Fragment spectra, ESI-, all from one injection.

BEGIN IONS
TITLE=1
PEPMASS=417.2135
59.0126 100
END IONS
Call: Best ion formula, uncertain: C20H33O9-. CE 27.5.

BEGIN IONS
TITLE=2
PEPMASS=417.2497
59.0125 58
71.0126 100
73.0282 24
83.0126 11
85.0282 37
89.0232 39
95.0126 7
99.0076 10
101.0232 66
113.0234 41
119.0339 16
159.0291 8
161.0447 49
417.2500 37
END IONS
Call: Formula candidates: C22H33N4O4-, score 0.15. CE 27.5.

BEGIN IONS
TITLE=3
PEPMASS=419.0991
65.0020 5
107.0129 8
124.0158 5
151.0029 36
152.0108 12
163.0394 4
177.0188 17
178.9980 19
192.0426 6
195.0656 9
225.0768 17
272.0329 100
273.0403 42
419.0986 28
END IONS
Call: Best ion formula, uncertain: C20H19O10-. Confidence 0.80. CE 27.5.
Annotated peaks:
  419.0986 C20H19O10- (precursor)
  273.0403 C14H9O6-
  272.0329 C14H8O6-•
  225.0768 C11H13O5-
  195.0656 C10H11O4-
  177.0188 C9H5O4-
  163.0394 C9H7O3-
  152.0108 C7H4O4-•

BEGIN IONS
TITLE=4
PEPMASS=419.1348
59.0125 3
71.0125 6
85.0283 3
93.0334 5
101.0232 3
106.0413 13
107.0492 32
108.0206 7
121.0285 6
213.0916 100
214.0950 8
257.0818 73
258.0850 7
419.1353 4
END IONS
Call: Formula candidates: C20H21F2N4O2S-, score 0.88. The first would be C20H22F2N4O2S as [M-H]-. Assuming C20H21F2N4O2S-: main product ions: 257.0818 C13H15F2OS-, 213.0916 C14H13O2-. CE 27.5.

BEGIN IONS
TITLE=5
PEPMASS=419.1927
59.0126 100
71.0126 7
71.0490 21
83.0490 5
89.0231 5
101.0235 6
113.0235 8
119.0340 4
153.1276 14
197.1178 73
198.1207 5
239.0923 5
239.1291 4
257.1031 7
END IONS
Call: Formula candidates: C20H27N4O6-, score 0.24. CE 27.5.

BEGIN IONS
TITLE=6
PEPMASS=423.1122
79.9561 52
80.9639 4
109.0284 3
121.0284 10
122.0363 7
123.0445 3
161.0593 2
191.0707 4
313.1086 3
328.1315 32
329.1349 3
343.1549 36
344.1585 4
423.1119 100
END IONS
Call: Losses from the precursor: SO3 to 343.1549. By mass alone: 122.0363 C5H4N3O-. CE 27.5.

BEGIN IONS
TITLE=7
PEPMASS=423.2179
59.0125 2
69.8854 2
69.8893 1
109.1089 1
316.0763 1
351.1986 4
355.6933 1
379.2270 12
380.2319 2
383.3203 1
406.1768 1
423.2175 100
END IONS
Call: Ion C26H31O5-, likely [M-H]- of C26H32O5; structure open. Confidence 0.71. CE 27.5.
Possible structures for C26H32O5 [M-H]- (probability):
  C=C(C)C(O)CCC(C)=CCc1c(OC)cc(CCc2ccccc2)c(C(=O)O)c1O: 22%
  other: 78%
Annotated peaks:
  423.2175 C26H31O5- (precursor)
  379.2270 C25H31O3- (CO2 lost)

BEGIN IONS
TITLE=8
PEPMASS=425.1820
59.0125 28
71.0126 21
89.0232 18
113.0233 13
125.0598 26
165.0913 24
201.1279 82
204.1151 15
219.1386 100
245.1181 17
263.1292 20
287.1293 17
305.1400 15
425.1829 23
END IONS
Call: Ion C21H29O9-, likely [M-H]- of C21H30O9; structure open. Likely class: Prenol lipids. Confidence 0.89. CE 27.5.
Possible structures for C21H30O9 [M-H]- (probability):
  C=C(C(=O)O)C1CC2C(=C)C(OC3OC(CO)C(O)C(O)C3O)CC2C(=C)CC1O: 11%
  other: 89%
Annotated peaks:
  425.1829 C21H29O9- (precursor)
  305.1400 C17H21O5-
  287.1293 C17H19O4-
  263.1292 C15H19O4-
  245.1181 C15H17O3-
  219.1386 C14H19O2-
  204.1151 C13H16O2-•
  201.1279 C14H17O-
  165.0913 C10H13O2-

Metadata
Species named by the depositors: Kadsura longipedunculata
Mass spectrometer: Q Exactive
Study: Reference metabolome of Kadsura longipedunculata, several tissues, redundant spectra removed
